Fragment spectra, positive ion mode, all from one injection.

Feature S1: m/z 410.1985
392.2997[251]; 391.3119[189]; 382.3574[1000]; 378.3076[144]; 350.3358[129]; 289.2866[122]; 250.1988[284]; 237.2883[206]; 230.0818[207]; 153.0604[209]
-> No confident match or formula. Retention time: 59.7 min. Energy setting: 35.

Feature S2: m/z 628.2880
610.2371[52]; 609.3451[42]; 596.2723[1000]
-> Formula candidates: C30H47NO11P+ 0.18. Retention time: 59.7 min. Energy setting: 35.

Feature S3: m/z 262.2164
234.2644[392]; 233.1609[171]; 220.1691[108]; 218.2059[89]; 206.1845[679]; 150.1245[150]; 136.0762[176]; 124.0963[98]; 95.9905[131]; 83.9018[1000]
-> Precursor loses C3H6 to 220.1691. By mass alone: 136.0762 C8H10NO+. Retention time: 62.4 min. Energy setting: 35.

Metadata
Listed for the study as a whole: Petroselinum crispum, blank sample
MS platform: LTQ-FT (Thermo Fisher Scientific)
This injection: cultivar: Paramount; organism: Petroselinum crispum; tissue: root; treatment: cultivation shelf grown
Dataset: LC-MS analysis of parsley
Repository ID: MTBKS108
